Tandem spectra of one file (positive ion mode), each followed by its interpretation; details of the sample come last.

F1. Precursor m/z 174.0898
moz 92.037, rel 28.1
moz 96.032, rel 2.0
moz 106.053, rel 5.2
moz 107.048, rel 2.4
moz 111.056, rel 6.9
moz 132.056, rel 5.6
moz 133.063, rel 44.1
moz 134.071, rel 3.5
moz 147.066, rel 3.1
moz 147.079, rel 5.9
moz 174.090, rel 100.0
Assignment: Neutral losses: HCN to 147.079. Formula: undetermined. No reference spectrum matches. RT 705 s.

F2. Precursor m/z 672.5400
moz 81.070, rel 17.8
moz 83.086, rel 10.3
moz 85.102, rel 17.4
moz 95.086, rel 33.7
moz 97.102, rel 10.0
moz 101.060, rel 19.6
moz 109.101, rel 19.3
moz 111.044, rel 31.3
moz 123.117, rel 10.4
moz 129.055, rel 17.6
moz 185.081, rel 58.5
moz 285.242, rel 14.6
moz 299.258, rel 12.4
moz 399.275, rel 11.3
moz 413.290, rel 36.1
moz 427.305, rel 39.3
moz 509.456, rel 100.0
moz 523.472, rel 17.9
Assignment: Tentative composition C38H74NO8+. RT 708 s.
Peaks: 81.070: C6H9+ | 83.086: C6H11+ | 85.102: C6H13+ | 95.086: C7H11+ | 97.102: C7H13+ | 101.060: C5H9O2+ | 109.101: C8H13+ | 111.044: C6H7O2+ | 123.117: C9H15+ | 129.055: C6H9O3+ | 185.081: C9H13O4+ | 285.242: C17H33O3+ | 399.275: C22H39O6+ | 413.290: C23H41O6+ | 427.305: C24H43O6+ | 509.456: C32H61O4+ | 523.472: C33H63O4+

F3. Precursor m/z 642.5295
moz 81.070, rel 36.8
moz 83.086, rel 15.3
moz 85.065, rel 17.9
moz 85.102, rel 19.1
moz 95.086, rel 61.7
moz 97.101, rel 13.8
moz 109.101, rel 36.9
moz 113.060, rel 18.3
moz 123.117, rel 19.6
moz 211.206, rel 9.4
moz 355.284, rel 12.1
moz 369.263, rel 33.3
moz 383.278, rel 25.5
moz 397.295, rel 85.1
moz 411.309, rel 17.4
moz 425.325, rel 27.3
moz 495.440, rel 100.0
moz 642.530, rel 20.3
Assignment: Tentative composition C37H72NO7+. RT 698 s.
Peaks: 81.070: C6H9+ | 83.086: C6H11+ | 85.065: C5H9O+ | 85.102: C6H13+ | 95.086: C7H11+ | 97.101: C7H13+ | 109.101: C8H13+ | 113.060: C6H9O2+ | 123.117: C9H15+ | 211.206: C14H27O+ | 397.295: C23H41O5+ | 642.530: precursor

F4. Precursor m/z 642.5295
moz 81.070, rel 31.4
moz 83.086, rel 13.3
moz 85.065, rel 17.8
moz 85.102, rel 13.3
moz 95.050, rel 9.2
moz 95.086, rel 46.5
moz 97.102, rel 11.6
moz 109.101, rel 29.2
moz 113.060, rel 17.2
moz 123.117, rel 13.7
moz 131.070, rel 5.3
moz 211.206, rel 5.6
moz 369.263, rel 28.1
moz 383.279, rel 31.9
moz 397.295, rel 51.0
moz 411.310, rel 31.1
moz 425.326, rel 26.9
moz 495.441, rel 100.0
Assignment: Tentative composition C37H72NO7+. RT 710 s.
Peaks: 81.070: C6H9+ | 83.086: C6H11+ | 85.065: C5H9O+ | 85.102: C6H13+ | 95.050: C6H7O+ | 95.086: C7H11+ | 97.102: C7H13+ | 109.101: C8H13+ | 113.060: C6H9O2+ | 123.117: C9H15+ | 131.070: C6H11O3+ | 211.206: C14H27O+ | 397.295: C23H41O5+

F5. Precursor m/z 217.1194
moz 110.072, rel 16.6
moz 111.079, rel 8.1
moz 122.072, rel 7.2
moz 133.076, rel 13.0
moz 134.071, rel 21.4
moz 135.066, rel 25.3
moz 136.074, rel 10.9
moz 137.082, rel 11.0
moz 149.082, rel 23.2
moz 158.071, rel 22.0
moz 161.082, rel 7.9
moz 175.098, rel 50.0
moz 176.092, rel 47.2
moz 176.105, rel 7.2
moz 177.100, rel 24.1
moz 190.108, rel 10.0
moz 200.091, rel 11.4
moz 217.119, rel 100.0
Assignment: Tentative composition C10H13N6+. RT 697 s.
Peaks: 110.072: C5H8N3+ | 122.072: C6H8N3+ | 133.076: C8H9N2+ | 134.071: C7H8N3+ | 135.066: C6H7N4+ | 136.074: C6H8N4+• | 137.082: C6H9N4+ | 149.082: C7H9N4+ | 158.071: C9H8N3+ | 161.082: C8H9N4+ | 175.098: C9H11N4+ | 177.100: C8H11N5+• | 190.108: C9H12N5+ | 217.119: precursor

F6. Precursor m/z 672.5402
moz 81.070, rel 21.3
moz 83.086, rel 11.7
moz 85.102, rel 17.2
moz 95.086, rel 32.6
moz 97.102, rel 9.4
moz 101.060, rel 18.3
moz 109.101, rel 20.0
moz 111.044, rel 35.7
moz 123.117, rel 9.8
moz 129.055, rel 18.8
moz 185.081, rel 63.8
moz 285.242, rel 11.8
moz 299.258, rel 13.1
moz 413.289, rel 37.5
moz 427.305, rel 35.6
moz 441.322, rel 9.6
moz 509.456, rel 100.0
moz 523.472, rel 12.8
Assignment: Tentative composition C38H74NO8+. RT 702 s.
Peaks: 81.070: C6H9+ | 83.086: C6H11+ | 85.102: C6H13+ | 95.086: C7H11+ | 97.102: C7H13+ | 101.060: C5H9O2+ | 109.101: C8H13+ | 111.044: C6H7O2+ | 123.117: C9H15+ | 129.055: C6H9O3+ | 185.081: C9H13O4+ | 285.242: C17H33O3+ | 299.258: C18H35O3+ | 427.305: C24H43O6+ | 441.322: C25H45O6+ | 509.456: C32H61O4+ | 523.472: C33H63O4+

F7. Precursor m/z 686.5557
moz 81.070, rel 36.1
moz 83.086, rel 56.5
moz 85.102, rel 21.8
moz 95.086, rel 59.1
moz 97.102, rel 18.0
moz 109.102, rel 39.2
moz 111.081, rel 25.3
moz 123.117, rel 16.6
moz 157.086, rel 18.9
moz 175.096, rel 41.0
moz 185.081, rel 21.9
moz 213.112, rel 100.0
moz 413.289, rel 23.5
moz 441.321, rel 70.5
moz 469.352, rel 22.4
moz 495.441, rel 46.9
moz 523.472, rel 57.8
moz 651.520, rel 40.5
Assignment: Tentative composition C39H76NO8+. RT 708 s.
Peaks: 81.070: C6H9+ | 83.086: C6H11+ | 85.102: C6H13+ | 95.086: C7H11+ | 97.102: C7H13+ | 109.102: C8H13+ | 111.081: C7H11O+ | 123.117: C9H15+ | 157.086: C8H13O3+ | 175.096: C8H15O4+ | 185.081: C9H13O4+ | 213.112: C11H17O4+ | 469.352: C27H49O6+ | 495.441: C31H59O4+ | 523.472: C33H63O4+ | 651.520: C39H71O7+

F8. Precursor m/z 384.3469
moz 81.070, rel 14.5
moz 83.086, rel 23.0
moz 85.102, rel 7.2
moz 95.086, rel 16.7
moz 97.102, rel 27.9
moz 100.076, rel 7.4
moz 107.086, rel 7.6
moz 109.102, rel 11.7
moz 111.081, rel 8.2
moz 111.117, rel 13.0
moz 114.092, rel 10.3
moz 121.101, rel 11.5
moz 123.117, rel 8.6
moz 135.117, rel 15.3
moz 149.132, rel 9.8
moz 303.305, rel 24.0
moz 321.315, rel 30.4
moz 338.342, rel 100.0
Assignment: C23H46NO3+; most likely C23H45NO3 as [M+H]+. No structure assigned. RT 692 s.
Chance of each structure for C23H45NO3 [M+H]+: 23-amino-23-oxotricosanoic acid, NC(=O)CCCCCCCCCCCCCCCCCCCCCC(=O)O: 14% | something else: 86%
Peaks: 81.070: C6H9+ | 83.086: C6H11+ | 85.102: C6H13+ | 95.086: C7H11+ | 97.102: C7H13+ | 100.076: C5H10NO+ | 107.086: C8H11+ | 109.102: C8H13+ | 111.081: C7H11O+ | 111.117: C8H15+ | 114.092: C6H12NO+ | 121.101: C9H13+ | 123.117: C9H15+ | 135.117: C10H15+ | 149.132: C11H17+ | 303.305: C22H39+

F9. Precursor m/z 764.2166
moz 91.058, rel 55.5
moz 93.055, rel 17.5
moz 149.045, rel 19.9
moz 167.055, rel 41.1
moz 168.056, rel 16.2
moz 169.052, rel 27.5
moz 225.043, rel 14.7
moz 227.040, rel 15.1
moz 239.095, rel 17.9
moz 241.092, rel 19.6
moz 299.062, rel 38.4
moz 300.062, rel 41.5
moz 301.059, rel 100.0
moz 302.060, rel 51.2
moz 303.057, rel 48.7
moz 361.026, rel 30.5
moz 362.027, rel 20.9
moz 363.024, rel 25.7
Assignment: Formula: undetermined. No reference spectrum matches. RT 713 s.

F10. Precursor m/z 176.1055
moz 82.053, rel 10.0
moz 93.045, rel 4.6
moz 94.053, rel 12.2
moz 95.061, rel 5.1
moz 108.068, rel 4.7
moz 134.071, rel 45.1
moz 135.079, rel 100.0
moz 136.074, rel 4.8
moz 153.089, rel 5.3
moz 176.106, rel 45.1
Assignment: Formula: undetermined. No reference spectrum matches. RT 696 s.

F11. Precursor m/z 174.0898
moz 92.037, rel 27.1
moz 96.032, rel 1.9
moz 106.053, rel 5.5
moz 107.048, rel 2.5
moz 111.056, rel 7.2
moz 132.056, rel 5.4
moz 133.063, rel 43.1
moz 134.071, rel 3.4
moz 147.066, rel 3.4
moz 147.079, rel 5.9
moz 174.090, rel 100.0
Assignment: Neutral losses: HCN to 147.079. Formula: undetermined. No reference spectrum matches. RT 699 s.

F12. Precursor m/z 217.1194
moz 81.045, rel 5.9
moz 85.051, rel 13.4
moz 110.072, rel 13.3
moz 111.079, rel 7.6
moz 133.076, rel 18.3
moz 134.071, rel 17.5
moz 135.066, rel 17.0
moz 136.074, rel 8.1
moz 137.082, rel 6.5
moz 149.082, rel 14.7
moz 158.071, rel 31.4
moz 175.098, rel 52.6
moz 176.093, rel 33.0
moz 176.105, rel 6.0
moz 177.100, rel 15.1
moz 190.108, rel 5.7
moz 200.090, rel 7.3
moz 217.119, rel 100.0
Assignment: Tentative composition C10H13N6+. RT 690 s.
Peaks: 81.045: C4H5N2+ | 110.072: C5H8N3+ | 133.076: C8H9N2+ | 134.071: C7H8N3+ | 135.066: C6H7N4+ | 136.074: C6H8N4+• | 137.082: C6H9N4+ | 149.082: C7H9N4+ | 158.071: C9H8N3+ | 175.098: C9H11N4+ | 176.093: C8H10N5+ | 176.105: C9H12N4+• | 217.119: precursor

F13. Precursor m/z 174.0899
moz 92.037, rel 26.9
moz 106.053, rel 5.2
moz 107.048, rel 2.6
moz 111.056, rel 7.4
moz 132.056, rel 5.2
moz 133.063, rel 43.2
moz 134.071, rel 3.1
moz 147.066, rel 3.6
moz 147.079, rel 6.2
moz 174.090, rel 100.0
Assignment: Neutral losses: HCN to 147.079. Formula: undetermined. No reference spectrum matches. RT 693 s.

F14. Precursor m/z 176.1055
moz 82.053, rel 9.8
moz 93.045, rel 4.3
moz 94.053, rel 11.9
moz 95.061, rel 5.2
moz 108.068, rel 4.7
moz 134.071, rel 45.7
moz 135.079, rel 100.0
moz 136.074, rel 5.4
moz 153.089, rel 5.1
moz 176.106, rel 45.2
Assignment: Formula: undetermined. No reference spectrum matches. RT 689 s.

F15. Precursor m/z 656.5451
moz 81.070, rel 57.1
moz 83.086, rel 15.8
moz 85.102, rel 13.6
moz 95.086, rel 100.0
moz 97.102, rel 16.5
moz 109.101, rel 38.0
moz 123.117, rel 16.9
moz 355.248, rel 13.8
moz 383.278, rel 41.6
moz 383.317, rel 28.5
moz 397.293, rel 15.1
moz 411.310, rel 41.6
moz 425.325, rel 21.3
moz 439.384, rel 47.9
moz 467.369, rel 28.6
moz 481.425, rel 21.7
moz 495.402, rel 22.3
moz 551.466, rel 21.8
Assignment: Tentative composition C38H74NO7+. RT 697 s.
Peaks: 81.070: C6H9+ | 83.086: C6H11+ | 85.102: C6H13+ | 95.086: C7H11+ | 97.102: C7H13+ | 109.101: C8H13+ | 123.117: C9H15+ | 355.248: C20H35O5+ | 383.317: C23H43O4+ | 481.425: C30H57O4+

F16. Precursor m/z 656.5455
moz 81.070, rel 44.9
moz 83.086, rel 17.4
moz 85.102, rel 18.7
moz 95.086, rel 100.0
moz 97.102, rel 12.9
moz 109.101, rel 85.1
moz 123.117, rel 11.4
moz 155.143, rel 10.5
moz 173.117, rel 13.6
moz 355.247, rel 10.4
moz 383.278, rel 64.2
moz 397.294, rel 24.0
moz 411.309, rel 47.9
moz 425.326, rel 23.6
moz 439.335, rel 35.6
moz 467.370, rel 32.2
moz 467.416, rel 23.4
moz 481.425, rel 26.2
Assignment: Tentative composition C38H74NO7+. RT 703 s.
Peaks: 81.070: C6H9+ | 83.086: C6H11+ | 85.102: C6H13+ | 95.086: C7H11+ | 97.102: C7H13+ | 109.101: C8H13+ | 123.117: C9H15+ | 155.143: C10H19O+ | 173.117: C9H17O3+ | 481.425: C30H57O4+

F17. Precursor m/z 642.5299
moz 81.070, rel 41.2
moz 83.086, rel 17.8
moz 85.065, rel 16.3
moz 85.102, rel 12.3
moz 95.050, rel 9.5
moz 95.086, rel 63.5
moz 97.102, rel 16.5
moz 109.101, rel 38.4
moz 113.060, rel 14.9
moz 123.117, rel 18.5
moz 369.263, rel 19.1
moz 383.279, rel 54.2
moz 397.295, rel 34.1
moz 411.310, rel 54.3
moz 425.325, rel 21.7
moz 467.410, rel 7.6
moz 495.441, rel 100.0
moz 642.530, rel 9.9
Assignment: Tentative composition C37H72NO7+. RT 692 s.
Peaks: 81.070: C6H9+ | 83.086: C6H11+ | 85.065: C5H9O+ | 85.102: C6H13+ | 95.050: C6H7O+ | 95.086: C7H11+ | 97.102: C7H13+ | 109.101: C8H13+ | 113.060: C6H9O2+ | 123.117: C9H15+ | 467.410: C29H55O4+ | 495.441: C31H59O4+ | 642.530: precursor

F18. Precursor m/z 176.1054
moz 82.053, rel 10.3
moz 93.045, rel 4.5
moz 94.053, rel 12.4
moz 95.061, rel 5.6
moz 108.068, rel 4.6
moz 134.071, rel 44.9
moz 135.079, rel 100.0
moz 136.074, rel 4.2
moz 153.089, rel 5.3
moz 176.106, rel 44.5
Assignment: Formula: undetermined. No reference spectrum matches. RT 714 s.

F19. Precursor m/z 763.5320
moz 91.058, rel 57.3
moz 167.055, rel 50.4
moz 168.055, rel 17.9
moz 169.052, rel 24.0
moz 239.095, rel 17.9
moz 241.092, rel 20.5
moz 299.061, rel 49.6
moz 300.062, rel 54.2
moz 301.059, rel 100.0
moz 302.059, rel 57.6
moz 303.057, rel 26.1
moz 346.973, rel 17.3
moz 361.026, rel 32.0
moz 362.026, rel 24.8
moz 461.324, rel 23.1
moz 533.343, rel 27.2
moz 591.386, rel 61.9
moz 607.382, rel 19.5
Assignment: Formula: undetermined. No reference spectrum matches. RT 695 s.

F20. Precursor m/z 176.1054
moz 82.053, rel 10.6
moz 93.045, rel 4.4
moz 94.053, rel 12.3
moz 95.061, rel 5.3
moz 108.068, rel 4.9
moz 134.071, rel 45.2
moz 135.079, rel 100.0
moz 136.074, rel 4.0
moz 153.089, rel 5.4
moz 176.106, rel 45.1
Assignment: Formula: undetermined. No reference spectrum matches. RT 708 s.

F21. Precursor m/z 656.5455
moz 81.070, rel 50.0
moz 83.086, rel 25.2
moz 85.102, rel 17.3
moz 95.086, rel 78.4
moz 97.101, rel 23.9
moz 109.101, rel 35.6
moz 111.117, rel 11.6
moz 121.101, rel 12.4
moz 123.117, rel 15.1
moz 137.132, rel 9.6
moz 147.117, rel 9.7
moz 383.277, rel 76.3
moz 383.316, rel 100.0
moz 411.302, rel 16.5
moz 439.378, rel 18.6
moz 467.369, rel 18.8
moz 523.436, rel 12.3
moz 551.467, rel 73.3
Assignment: Tentative composition C38H74NO7+. RT 691 s.
Peaks: 81.070: C6H9+ | 83.086: C6H11+ | 85.102: C6H13+ | 95.086: C7H11+ | 97.101: C7H13+ | 109.101: C8H13+ | 111.117: C8H15+ | 121.101: C9H13+ | 123.117: C9H15+ | 137.132: C10H17+ | 147.117: C11H15+ | 383.316: C23H43O4+ | 523.436: C32H59O5+ | 551.467: C34H63O5+

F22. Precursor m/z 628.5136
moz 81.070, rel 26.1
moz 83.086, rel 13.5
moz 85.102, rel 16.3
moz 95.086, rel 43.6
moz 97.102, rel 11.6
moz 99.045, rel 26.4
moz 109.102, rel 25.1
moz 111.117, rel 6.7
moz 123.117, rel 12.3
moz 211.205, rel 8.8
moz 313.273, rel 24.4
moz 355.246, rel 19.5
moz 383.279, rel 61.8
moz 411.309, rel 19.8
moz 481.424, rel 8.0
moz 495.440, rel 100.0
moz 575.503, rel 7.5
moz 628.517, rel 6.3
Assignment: Composition C36H70NO7+; not identified further. RT 708 s.

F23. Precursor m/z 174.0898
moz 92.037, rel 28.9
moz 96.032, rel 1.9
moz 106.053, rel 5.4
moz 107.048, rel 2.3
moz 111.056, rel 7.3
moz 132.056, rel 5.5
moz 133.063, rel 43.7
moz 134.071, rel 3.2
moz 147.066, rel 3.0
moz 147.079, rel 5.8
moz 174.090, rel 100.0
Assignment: Neutral losses: HCN to 147.079. Formula: undetermined. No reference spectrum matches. RT 711 s.

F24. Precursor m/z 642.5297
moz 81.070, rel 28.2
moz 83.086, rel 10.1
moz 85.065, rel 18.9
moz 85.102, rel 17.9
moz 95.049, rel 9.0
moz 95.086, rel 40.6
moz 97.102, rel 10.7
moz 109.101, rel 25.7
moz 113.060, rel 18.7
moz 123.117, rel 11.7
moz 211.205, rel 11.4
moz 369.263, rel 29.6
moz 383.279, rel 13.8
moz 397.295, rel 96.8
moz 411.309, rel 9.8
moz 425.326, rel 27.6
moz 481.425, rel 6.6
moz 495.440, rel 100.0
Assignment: Tentative composition C37H72NO7+. RT 704 s.

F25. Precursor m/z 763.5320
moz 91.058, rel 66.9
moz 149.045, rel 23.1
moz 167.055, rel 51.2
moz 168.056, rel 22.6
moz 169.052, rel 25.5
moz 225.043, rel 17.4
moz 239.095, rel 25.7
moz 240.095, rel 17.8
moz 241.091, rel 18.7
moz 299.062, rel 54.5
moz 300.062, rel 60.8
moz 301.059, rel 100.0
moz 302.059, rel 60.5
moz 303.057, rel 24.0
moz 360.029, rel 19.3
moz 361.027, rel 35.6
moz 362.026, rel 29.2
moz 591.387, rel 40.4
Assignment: Formula: undetermined. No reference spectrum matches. RT 704 s.

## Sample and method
Mass spectrometer: Q Exactive
Method: Q Exactive, positive mode, top5 DDA
Run type: standard
Material: standard 7-hydroxy-L-NGG
Project: Pseudonitzschia Cell Extracts 191228
